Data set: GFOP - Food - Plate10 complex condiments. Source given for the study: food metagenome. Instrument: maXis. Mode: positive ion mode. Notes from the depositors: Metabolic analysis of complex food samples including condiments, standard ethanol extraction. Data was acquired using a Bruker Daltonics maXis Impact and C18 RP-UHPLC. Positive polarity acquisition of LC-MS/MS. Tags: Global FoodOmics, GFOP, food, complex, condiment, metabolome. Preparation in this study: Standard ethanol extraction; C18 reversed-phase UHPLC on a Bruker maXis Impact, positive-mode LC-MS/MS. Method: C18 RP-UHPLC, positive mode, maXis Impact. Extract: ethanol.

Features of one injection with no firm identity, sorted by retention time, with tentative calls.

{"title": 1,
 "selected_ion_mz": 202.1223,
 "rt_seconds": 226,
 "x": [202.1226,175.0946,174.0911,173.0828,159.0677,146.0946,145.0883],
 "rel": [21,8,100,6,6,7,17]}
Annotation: Tentatively 6-ethoxy-2,4-dimethylquinoline, CCOc1ccc2nc(C)cc(C)c2c1 (C13H15NO, [M+H]+). Likely class: Quinolines and derivatives.
Possible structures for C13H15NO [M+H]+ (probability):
- 6-ethoxy-2,4-dimethylquinoline, CCOc1ccc2nc(C)cc(C)c2c1, p=0.53
- not listed, p=0.47
Annotated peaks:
- 145.0883: C10H11N+•
- 174.0911: C11H12NO+ loss of C2H4
- 202.1226: precursor

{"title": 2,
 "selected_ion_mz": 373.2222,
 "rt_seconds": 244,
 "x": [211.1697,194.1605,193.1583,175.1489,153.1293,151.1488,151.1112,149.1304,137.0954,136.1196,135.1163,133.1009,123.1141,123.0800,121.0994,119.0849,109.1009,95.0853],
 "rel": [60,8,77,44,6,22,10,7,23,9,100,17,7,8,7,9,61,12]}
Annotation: C19H33O7+; most likely C19H32O7 as [M+H]+. No structure assigned. Likely class: Fatty Acyls.
Possible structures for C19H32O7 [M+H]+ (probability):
- CC1=CC(=O)CC(C)(C)C1CCC(C)OC1OC(CO)C(O)C(O)C1O, p=0.12
- not listed, p=0.88
Annotated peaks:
- 95.0853: C7H11+
- 109.1009: C8H13+
- 119.0849: C9H11+
- 123.0800: C8H11O+
- 133.1009: C10H13+
- 135.1163: C10H15+
- 137.0954: C9H13O+
- 151.1112: C10H15O+
- 193.1583: C13H21O+
- 211.1697: C13H23O2+

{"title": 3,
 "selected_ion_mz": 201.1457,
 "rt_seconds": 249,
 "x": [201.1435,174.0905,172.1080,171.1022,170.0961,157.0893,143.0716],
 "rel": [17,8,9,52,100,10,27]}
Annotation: C14H18N+; most likely C14H17N as [M+H]+. No structure assigned. The selected precursor is its M+1 isotope peak.

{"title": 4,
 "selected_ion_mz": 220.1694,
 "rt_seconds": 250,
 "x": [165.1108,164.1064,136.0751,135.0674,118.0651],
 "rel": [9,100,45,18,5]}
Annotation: Tentatively 6-Ethoxy-2,3,4-trimethyl-1,2,3,4-tetrahydroquinoline, CCOc1ccc2c(c1)C(C)CC(C)(C)N2 (C14H21NO, [M+H]+). Likely class: Quinolines and derivatives.
Possible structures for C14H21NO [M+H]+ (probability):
- 6-Ethoxy-2,3,4-trimethyl-1,2,3,4-tetrahydroquinoline, CCOc1ccc2c(c1)C(C)CC(C)(C)N2, p=0.57
- 8-ethoxy-2,2,4-trimethyl-3,4-dihydro-1H-quinoline, CCOc1cccc2c1NC(C)(C)CC2C, p=0.22
- 7-ethoxy-2,2,4-trimethyl-3,4-dihydro-1H-quinoline, CCOc1ccc2c(c1)NC(C)(C)CC2C, p=0.05
- 7-ethoxy-1,1,3-trimethyl-2,3-dihydroinden-4-amine, CCOc1ccc(N)c2c1C(C)(C)CC2C, p=0.04
- not listed, p=0.12
Annotated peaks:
- 118.0651: C8H8N+
- 135.0674: C8H9NO+•
- 136.0751: C8H10NO+ loss of C6H12
- 164.1064: C10H14NO+ loss of C4H8

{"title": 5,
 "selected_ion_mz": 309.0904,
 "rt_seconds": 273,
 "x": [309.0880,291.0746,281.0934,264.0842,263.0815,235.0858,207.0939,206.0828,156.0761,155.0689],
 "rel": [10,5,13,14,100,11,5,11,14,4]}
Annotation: Best ion formula, uncertain: C17H14ClN4+. This spectrum alone may not be enough to confirm it.

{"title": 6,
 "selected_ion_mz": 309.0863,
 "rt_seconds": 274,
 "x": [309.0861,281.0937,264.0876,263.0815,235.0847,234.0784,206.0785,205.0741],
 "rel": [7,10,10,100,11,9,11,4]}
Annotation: [M+H]+ of C17H12N2O4, probably Flazin, O=C(O)c1cc2c([nH]c3ccccc32)c(-c2ccc(CO)o2)n1. Likely class: Harmala alkaloids.
Possible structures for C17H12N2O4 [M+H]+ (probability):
- Flazin, O=C(O)c1cc2c([nH]c3ccccc32)c(-c2ccc(CO)o2)n1, p=0.80
- not listed, p=0.20
Annotated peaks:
- 235.0847: C15H11N2O+ loss of C2H2O3
- 263.0815: C16H11N2O2+ loss of CH2O2
- 309.0861: precursor

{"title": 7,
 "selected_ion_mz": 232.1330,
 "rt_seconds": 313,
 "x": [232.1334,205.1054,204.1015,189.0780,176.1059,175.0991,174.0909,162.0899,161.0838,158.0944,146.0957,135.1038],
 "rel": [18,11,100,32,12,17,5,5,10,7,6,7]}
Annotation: C14H18NO2+; most likely C14H17NO2 as [M+H]+. No structure assigned.
Possible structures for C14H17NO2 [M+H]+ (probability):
- 6-ethoxy-2,2,4-trimethylquinolin-8-one, CCOC1=CC(=O)C2=NC(C)(C)C=C(C)C2=C1, p=0.17
- not listed, p=0.83
Annotated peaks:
- 146.0957: C10H12N+ loss of C4H6O2
- 161.0838: C10H11NO+•
- 174.0909: C11H12NO+ loss of C3H6O
- 175.0991: C11H13NO+•
- 176.1059: C11H14NO+ loss of C3H4O
- 189.0780: C11H11NO2+•
- 204.1015: C12H14NO2+ loss of C2H4
- 232.1334: precursor

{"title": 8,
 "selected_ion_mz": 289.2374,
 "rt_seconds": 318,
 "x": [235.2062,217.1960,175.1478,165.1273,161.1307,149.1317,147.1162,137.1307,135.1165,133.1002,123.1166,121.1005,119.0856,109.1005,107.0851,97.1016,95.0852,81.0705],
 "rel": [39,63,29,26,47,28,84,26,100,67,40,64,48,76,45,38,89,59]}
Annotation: C16H33O4+; most likely C16H32O4 as [M+H]+. No structure assigned.
Possible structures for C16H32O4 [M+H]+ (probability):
- 9,16-dihydroxy-palmitic acid, O=C(O)CCCCCCCC(O)CCCCCCCO, p=0.06
- 10,16-dihydroxyhexadecanoic acid, O=C(O)CCCCCCCCC(O)CCCCCCO, p=0.05
- 8,16-dihydroxyhexadecanoic acid, O=C(O)CCCCCCC(O)CCCCCCCCO, p=0.04
- not listed, p=0.85
Annotated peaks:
- 81.0705: C6H9+
- 95.0852: C7H11+
- 97.1016: C7H13+
- 107.0851: C8H11+
- 109.1005: C8H13+
- 119.0856: C9H11+
- 121.1005: C9H13+
- 123.1166: C9H15+
- 133.1002: C10H13+
- 135.1165: C10H15+
- 147.1162: C11H15+
- 149.1317: C11H17+
- 175.1478: C13H19+
- 235.2062: C16H27O+ loss of 3 H2O

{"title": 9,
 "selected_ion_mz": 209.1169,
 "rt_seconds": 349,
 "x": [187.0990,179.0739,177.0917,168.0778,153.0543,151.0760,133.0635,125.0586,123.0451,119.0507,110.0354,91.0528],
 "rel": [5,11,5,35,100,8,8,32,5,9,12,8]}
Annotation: The ion is C12H17O3+. Likely class: Phenol ethers.
Annotated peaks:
- 110.0354: C6H6O2+•
- 125.0586: C7H9O2+ loss of C5H8O
- 133.0635: C9H9O+ loss of C3H8O2
- 153.0543: C8H9O3+ loss of C4H8
- 168.0778: C9H12O3+•

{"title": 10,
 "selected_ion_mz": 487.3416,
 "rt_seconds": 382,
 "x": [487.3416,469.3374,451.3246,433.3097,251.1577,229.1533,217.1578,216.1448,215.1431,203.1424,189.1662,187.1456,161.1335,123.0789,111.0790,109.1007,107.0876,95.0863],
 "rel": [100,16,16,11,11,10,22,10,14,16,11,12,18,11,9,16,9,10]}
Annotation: The ion is C30H47O5+.

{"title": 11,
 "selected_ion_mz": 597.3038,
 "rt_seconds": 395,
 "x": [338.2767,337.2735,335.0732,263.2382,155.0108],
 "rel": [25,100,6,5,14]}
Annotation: Tentatively the lipid LPI 18:2 (C27H49O12P, [M+H]+).
Annotated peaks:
- 155.0108: C3H8O5P+
- 335.0732: C9H20O11P+
- 337.2735: C21H37O3+

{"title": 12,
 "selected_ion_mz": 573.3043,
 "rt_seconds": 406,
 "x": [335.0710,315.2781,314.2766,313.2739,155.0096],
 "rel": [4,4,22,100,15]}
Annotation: Probably LPI 16:0, C25H49O12P, as [M+H]+.
Annotated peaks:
- 155.0096: C3H8O5P+
- 313.2739: C19H37O3+

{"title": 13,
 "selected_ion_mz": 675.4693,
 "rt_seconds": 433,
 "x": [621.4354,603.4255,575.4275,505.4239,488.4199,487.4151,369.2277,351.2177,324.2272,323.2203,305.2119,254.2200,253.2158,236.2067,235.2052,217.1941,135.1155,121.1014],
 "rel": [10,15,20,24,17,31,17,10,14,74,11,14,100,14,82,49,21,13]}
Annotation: Precursor loses 3 H2O to 621.4354. Fragments with one fitting formula: 121.1014 C9H13+.

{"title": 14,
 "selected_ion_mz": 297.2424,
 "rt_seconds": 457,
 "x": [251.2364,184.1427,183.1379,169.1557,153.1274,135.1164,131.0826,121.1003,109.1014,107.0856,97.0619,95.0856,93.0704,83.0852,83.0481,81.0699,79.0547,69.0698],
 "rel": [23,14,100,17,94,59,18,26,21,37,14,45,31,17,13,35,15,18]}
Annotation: The ion is C18H33O3+.
Annotated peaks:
- 69.0698: C5H9+
- 79.0547: C6H7+
- 81.0699: C6H9+
- 83.0481: C5H7O+
- 83.0852: C6H11+
- 93.0704: C7H9+
- 95.0856: C7H11+
- 107.0856: C8H11+
- 109.1014: C8H13+
- 121.1003: C9H13+
- 135.1164: C10H15+
- 153.1274: C10H17O+
- 183.1379: C11H19O2+
- 251.2364: C17H31O+ loss of CH2O2

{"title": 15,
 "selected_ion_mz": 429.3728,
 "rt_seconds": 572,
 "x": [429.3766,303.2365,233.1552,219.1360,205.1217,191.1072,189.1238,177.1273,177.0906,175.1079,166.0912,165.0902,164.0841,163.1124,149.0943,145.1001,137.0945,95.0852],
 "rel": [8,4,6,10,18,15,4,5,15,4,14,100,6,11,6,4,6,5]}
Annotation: The ion is C29H49O2+. Likely class: Prenol lipids. A better scan would help confirm this.
Possible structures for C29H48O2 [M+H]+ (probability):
- C=C(C)CCCC(C)CCCC(C)CCCC1(C)CCc2c(C)c(O)c(C)c(C)c2O1, p=0.30
- C=C(C)C(CCC(C)CCCC(C)C)CCC1(C)CCc2c(C)c(O)c(C)c(C)c2O1, p=0.03
- not listed, p=0.67
Annotated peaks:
- 95.0852: C7H11+
- 145.1001: C11H13+
- 165.0902: C10H13O2+
- 177.0906: C11H13O2+
- 177.1273: C12H17O+
- 205.1217: C13H17O2+
- 429.3766: precursor

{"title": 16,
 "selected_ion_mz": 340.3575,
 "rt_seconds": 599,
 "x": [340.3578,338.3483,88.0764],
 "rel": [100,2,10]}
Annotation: C22H46NO+; most likely C22H45NO as [M+H]+. No structure assigned. A better scan would help confirm this.
Possible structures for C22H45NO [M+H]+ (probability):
- 4-octadecylmorpholine, CCCCCCCCCCCCCCCCCCN1CCOCC1, p=0.13
- N-octadecylbutanamide, CCCCCCCCCCCCCCCCCCNC(=O)CCC, p=0.03
- not listed, p=0.84
Annotated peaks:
- 88.0764: C4H10NO+
- 340.3578: precursor

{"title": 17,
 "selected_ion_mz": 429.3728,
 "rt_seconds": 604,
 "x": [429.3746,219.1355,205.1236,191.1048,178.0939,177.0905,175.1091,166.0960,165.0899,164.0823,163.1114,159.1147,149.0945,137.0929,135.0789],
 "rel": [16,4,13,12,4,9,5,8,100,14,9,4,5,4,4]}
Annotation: The ion is C29H49O2+. Likely class: Prenol lipids. A better scan would help confirm this.
Possible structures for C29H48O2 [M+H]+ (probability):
- Cc1c(C)c2c(c(C)c1O)CCC(C)(C=CCC(C)CCCC(C)CCCC(C)C)O2, p=0.23
- not listed, p=0.77
Annotated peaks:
- 163.1114: C11H15O+
- 164.0823: C10H12O2+•
- 165.0899: C10H13O2+
- 177.0905: C11H13O2+
- 429.3746: precursor

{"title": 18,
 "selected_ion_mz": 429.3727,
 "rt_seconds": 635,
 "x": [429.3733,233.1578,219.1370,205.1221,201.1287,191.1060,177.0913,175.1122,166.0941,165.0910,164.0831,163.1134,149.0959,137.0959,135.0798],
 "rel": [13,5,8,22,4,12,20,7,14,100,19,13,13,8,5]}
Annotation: C29H49O2+; most likely C29H48O2 as [M+H]+. No structure assigned. Likely class: Prenol lipids.
Possible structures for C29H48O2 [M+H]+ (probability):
- C=C(C)CCCC(C)CCCC(C)CCCC1(C)CCc2c(C)c(O)c(C)c(C)c2O1, p=0.30
- C=C(C)C(CCC(C)CCCC(C)C)CCC1(C)CCc2c(C)c(O)c(C)c(C)c2O1, p=0.03
- not listed, p=0.67
Annotated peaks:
- 135.0798: C9H11O+
- 137.0959: C9H13O+
- 149.0959: C10H13O+
- 164.0831: C10H12O2+•
- 165.0910: C10H13O2+
- 175.1122: C12H15O+
- 177.0913: C11H13O2+
- 191.1060: C12H15O2+
- 205.1221: C13H17O2+
- 219.1370: C14H19O2+
- 429.3733: precursor

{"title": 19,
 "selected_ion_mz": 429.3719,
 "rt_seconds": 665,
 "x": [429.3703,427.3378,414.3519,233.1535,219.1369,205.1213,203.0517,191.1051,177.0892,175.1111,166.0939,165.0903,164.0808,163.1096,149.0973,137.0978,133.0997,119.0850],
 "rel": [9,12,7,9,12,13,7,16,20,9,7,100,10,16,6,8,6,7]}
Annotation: The ion is C29H49O2+. A better scan would help confirm this.
Annotated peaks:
- 119.0850: C9H11+
- 165.0903: C10H13O2+
- 175.1111: C12H15O+
- 205.1213: C13H17O2+
- 219.1369: C14H19O2+
- 233.1535: C15H21O2+
- 429.3703: precursor

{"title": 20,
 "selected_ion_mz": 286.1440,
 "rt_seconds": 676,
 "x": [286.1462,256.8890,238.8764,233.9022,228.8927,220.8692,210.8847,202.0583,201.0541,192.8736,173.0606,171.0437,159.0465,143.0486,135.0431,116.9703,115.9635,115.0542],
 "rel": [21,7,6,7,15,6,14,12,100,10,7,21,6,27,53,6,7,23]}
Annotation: The ion is C17H20NO3+. Likely class: Benzodioxoles. A better scan would help confirm this.
Annotated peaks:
- 115.0542: C9H7+
- 135.0431: C8H7O2+
- 143.0486: C10H7O+
- 171.0437: C11H7O2+
- 201.0541: C12H9O3+ loss of C5H11N
- 286.1462: precursor

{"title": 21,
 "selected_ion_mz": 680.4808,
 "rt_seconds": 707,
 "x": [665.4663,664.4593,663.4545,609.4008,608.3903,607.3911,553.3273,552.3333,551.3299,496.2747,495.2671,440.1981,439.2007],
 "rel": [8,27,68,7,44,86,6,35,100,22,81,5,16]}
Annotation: Best ion formula, uncertain: C42H67NO4P+. Likely class: Organic phosphoric acids and derivatives.
Annotated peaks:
- 439.2007: C26H32O4P+
- 440.1981: C25H31NO4P+
- 496.2747: C30H41O4P+•
- 607.3911: C38H56O4P+ loss of C4H11N
- 663.4545: C42H64O4P+ loss of NH3

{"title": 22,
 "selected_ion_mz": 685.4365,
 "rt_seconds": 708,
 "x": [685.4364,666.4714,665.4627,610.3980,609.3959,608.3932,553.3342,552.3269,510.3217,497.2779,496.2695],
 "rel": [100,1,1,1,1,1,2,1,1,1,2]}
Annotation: Best ion formula, uncertain: C42H63NaO4P+. This ion alone may not settle the call.

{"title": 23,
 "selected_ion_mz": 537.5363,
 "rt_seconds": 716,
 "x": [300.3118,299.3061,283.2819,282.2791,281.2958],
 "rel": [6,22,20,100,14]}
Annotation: [M+H]+ of C34H68N2O2; a weak lead is N-[2-(hexadecanoylamino)ethyl]hexadecanamide, CCCCCCCCCCCCCCCC(=O)NCCNC(=O)CCCCCCCCCCCCCCC or something close to it. Likely class: Fatty Acyls.
Possible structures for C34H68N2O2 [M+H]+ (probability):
- N-[2-(hexadecanoylamino)ethyl]hexadecanamide, CCCCCCCCCCCCCCCC(=O)NCCNC(=O)CCCCCCCCCCCCCCC, p=0.68
- not listed, p=0.32
Annotated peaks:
- 282.2791: C18H36NO+
- 299.3061: C18H39N2O+

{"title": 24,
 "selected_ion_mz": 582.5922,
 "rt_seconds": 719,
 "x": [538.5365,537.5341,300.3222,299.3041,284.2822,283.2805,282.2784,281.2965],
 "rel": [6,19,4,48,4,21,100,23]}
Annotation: [M+NH4]+ of C36H72N2O2; probably N-[2-(hexadecanoylamino)ethyl]octadecanamide, CCCCCCCCCCCCCCCCCC(=O)NCCNC(=O)CCCCCCCCCCCCCCC or a near isomer.
Possible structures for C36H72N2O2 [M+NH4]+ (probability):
- N-[2-(hexadecanoylamino)ethyl]octadecanamide, CCCCCCCCCCCCCCCCCC(=O)NCCNC(=O)CCCCCCCCCCCCCCC, p=0.71
- not listed, p=0.29
Annotated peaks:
- 282.2784: C18H36NO+
- 299.3041: C18H39N2O+
- 537.5341: C34H69N2O2+ loss of C2H7N

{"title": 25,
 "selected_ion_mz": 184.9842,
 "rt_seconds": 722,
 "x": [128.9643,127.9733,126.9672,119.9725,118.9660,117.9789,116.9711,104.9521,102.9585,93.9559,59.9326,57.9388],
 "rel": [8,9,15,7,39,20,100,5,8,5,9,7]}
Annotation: Reads as inorganic or metal-containing ion.
